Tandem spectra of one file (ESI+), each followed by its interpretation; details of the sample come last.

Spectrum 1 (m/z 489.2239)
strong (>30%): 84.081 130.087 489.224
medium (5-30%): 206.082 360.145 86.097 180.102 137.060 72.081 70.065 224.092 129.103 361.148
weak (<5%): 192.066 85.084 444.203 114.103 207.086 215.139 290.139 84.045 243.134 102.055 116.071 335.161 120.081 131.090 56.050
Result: Formula candidates: C25H33N2O8+ 0.59. If C25H33N2O8+: fragment formulas: 444.203 C24H30NO7+, 360.145 C19H22NO6+, 224.092 C11H14NO4+, 206.082 C11H12NO3+, 192.066 C10H10NO3+, 180.102 C10H14NO2+, 137.060 C8H9O2+, 130.087 C6H12NO2+, 129.103 C6H13N2O+, 86.097 C5H12N+, 84.081 C5H10N+, 72.081 C4H10N+, 70.065 C4H8N+. Eluted at 141 s.

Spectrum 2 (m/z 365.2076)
strong (>30%): 136.076 [C8H10NO+] 365.207 [precursor] 207.113 [C11H15N2O2+] 173.129 [C8H17N2O2+] 84.081 [C5H10N+] 86.097 [C5H12N+]
medium (5-30%): 130.087 [C6H12NO2+] 72.081 [C4H10N+] 235.108 [C12H15N2O3+] 70.065 [C4H8N+] 120.081 [C8H10N+] 180.102 [C10H14NO2+] 201.124 [C9H17N2O3+] 166.087 [C9H12NO2+] 123.044 [C7H7O2+] 129.103 [C6H13N2O+] 101.071 [C4H9N2O+] 116.071 [C5H10NO2+] 74.060 [C3H8NO+] 221.129 [C12H17N2O2+] 295.166 [C15H23N2O4+ loss of C4H6O] 132.102 [C6H14NO2+]
weak (<5%): 110.071 121.065 [C8H9O+] 208.117 84.045 [C4H6NO+] 137.079 114.103
Result: Likely formula C19H28N2O5 ([M+H]+, ion C19H29N2O5+). Likely class: Carboxylic acids and derivatives. Estimated probability 0.85. Eluted at 142 s.
Chance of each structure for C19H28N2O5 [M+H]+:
- CCOC(=O)C(Cc1ccc(O)cc1)NC(=O)C(CC(C)C)NC(C)=O 21%
- CCCC(=O)NC(CC(C)C)C(=O)NC(Cc1ccc(O)cc1)C(=O)O 8%
- not listed 71%

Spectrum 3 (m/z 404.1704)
strong (>30%): 404.171 [precursor] 86.097 [C5H12N+] 84.081 [C5H10N+] 70.065 [C4H8N+]
medium (5-30%): 72.081 [C4H10N+] 120.081 [C8H10N+] 87.044 [C4H7O2+] 129.103 [C6H13N2O+] 114.103 [C5H12N3+] 318.134 [C15H22ClN3NaO+ loss of C4H6O2] 84.045 [C4H6NO+] 116.071 [C5H10NO2+] 164.071 [C9H10NO2+] 130.087 [C6H12NO2+] 110.072 [C5H8N3+] 81.034 [C5H5O+] 173.129 [C8H17N2O2+] 143.118 [C7H15N2O+] 136.076 [C8H10NO+] 104.053 166.087 [C9H12NO2+] 286.107 [C13H19ClN2O3+•] 195.113 [C10H15N2O2+] 74.060 [C3H8NO+] 87.100 114.092 [C6H12NO+] 177.102 [C10H13N2O+] 102.055 [C4H8NO2+]
Result: Ion formula probably C19H28ClN3NaO3+. This ion alone may not settle the call. Estimated probability 0.54. Eluted at 143 s.

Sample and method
Source: Homo sapiens
Instrument: Q Exactive
Preparation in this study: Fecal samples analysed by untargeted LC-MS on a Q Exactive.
Material: feces
Clinical group: inflammatory bowel disease
Dataset: IBD Stool Samples Metabolomics
